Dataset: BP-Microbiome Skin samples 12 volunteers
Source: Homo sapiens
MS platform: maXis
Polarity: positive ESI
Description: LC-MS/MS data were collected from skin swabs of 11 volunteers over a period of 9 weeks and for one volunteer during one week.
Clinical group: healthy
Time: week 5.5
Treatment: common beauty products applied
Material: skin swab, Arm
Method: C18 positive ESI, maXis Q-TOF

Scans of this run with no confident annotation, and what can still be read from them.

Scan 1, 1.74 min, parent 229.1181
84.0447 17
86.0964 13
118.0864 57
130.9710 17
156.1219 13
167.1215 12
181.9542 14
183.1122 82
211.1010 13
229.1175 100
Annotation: Mass differences fit CH2O2 to 183.1122. Fragment formulas: 183.1122 C9H15N2O2+, 118.0864 C5H12NO2+, 84.0447 C4H6NO+. C10H17N2O4+; most likely C10H16N2O4 as [M+H]+. No structure assigned.

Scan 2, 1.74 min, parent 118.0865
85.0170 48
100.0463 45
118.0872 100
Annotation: The ion is C5H12NO2+. This scan alone may not settle the call.

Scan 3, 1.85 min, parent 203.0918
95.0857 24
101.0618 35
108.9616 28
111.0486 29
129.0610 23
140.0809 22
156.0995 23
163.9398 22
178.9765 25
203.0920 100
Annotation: Ion formula probably C9H15O5+. This spectrum alone may not be enough to confirm it. Much of the strong signal is not assigned to this ion.

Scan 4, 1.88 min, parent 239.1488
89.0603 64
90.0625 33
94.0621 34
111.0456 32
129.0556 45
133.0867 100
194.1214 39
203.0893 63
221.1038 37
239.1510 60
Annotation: The ion is C10H23O6+. This scan alone may not settle the call.

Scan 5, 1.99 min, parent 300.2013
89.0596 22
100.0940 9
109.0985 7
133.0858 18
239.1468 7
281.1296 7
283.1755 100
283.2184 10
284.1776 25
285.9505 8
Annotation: Mass differences fit NH3 to 283.1755. [M+NH4]+ of C12H26O7, probably Hexaethylene glycol, OCCOCCOCCOCCOCCOCCO. Class: Organooxygen compounds. This scan alone may not settle the call. Confidence 0.88.
Structure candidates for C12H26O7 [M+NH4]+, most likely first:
Hexaethylene glycol, OCCOCCOCCOCCOCCOCCO (88%)
other (12%)

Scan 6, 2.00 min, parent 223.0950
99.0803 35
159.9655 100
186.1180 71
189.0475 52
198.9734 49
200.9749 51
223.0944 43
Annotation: Ion formula probably C10H16NaO4+. Another ion of the same compound would help confirm this. Much of the strong signal is not assigned to this ion.

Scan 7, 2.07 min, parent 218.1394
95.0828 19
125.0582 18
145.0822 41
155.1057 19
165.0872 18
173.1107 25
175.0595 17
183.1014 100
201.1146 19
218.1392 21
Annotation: Mass differences fit H2O + NH3 to 183.1014. Fragments: 183.1014 C10H15O3+, 155.1057 C9H15O2+, 125.0582 C7H9O2+. The ion is C10H20NO4+.

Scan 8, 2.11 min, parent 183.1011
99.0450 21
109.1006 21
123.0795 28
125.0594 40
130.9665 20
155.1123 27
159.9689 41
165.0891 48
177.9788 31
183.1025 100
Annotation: Mass differences fit H2O to 165.0891, C2H4O2 to 123.0795, C2H2O3 to 109.1006. Peaks explained: 125.0594 C7H9O2+, 123.0795 C8H11O+, 109.1006 C8H13+, 99.0450 C5H7O2+. The ion is C10H15O3+. Much of the strong signal is not assigned to this ion.

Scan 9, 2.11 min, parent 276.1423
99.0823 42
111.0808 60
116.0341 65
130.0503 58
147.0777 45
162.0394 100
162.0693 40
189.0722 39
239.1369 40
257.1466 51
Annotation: By mass alone: 116.0341 C4H6NO3+.

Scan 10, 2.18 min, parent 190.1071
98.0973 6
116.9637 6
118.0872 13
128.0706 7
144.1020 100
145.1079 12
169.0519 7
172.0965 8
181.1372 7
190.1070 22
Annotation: Mass differences fit CH2O2 to 144.1020. The ion is C8H16NO4+. Class: Carboxylic acids and derivatives. This scan alone may not settle the call. Confidence 0.98.

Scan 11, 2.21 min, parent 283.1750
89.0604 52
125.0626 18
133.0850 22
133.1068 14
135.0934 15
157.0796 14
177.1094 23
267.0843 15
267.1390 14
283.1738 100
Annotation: Fragment formulas: 133.0850 C6H13O3+, 89.0604 C4H9O2+. [M+H]+ of C12H26O7; best candidate, uncertain: Hexaethylene glycol, OCCOCCOCCOCCOCCOCCO.

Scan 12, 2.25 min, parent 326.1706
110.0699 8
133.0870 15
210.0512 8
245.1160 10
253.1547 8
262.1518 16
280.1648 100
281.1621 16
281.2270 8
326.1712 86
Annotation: Mass differences fit CH2O2 to 280.1648. C15H24N3O5+; most likely C15H23N3O5 as [M+H]+. No structure assigned. Class: Carboxylic acids and derivatives. This scan alone may not settle the call. Confidence 0.75.
Structure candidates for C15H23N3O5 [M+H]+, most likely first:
O=C(O)CCCCCCCC(=O)NC(Cc1cnc[nH]1)C(=O)O (in silico) (14%)
other (86%)

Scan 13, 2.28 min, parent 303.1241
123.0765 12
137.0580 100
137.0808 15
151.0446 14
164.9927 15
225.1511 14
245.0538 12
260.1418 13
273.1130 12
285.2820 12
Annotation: Mass differences fit CH2O to 273.1130. Ion formula probably C17H19O5+. This scan alone may not settle the call. Much of the strong signal is not assigned to this ion.

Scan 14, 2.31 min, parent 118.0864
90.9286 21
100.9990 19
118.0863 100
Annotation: Ion formula probably C5H12NO2+. This scan alone may not settle the call.

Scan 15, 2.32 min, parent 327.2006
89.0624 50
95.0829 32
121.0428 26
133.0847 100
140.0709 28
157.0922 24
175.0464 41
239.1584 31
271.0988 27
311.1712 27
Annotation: Unknown.
